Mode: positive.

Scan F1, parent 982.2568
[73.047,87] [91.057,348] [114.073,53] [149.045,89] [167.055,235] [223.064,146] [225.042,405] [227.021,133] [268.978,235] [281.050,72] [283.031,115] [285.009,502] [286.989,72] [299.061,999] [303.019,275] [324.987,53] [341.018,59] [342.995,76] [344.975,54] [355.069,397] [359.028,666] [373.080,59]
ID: Reads as siloxane background ion. Eluted at 1307 s.

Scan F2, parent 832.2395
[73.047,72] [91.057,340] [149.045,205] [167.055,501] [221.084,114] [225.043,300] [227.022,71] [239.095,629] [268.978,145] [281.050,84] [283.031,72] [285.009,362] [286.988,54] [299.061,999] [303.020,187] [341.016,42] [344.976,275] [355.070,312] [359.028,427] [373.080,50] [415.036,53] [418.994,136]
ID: Reads as siloxane background ion. Eluted at 1384 s.

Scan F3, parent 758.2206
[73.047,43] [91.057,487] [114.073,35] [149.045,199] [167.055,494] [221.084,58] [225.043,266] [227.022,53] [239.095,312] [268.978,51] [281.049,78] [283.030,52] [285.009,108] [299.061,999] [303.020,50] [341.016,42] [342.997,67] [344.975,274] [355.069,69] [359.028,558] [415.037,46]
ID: Reads as siloxane background ion. Eluted at 1405 s.

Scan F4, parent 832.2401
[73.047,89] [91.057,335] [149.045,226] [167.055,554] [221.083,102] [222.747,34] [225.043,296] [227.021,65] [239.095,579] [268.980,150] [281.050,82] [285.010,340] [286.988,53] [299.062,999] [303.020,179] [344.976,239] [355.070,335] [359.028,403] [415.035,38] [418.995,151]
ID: Reads as siloxane background ion. Eluted at 1452 s.

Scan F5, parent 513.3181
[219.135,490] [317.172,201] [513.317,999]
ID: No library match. Formula candidates: C29H46NaO6+ 0.13. Eluted at 1241 s.

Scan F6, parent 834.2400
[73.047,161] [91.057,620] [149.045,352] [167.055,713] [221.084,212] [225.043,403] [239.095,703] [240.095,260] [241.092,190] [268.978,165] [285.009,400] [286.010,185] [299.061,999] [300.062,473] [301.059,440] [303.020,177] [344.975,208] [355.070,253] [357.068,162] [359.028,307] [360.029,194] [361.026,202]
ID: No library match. No confident formula. Eluted at 1358 s.

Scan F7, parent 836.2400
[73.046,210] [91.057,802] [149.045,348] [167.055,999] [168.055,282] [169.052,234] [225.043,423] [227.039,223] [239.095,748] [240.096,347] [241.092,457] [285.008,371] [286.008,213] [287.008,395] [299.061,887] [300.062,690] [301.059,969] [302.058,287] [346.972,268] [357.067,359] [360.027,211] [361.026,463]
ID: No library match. No confident formula. Fragments with one fitting formula: 168.055 C10H6N3+. Eluted at 1373 s.

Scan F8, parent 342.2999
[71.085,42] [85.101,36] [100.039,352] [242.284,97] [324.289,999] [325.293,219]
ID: [M+H]+ of C20H39NO3; probably 4-(hexadecylamino)-4-oxobutanoic acid, CCCCCCCCCCCCCCCCNC(=O)CCC(=O)O or a near isomer. Class: Fatty Acyls. Eluted at 1239 s.
Candidates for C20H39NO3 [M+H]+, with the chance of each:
  4-(hexadecylamino)-4-oxobutanoic acid, CCCCCCCCCCCCCCCCNC(=O)CCC(=O)O: 0.70
  not listed: 0.30
Peak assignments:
  324.289: C20H38NO2+ (H2O lost)
  242.284: C16H36N+
  100.039: C4H6NO2+
  71.085: C5H11+

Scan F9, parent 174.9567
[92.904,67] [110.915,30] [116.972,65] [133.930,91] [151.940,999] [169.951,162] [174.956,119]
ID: Reads as inorganic or metal-containing ion. Eluted at 1497 s.

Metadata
Instrument: LTQ Orbitrap Elite
Run type: blank
Dataset: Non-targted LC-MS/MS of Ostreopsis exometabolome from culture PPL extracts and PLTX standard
Tags: Ostreopsis, DOM, exometabolome
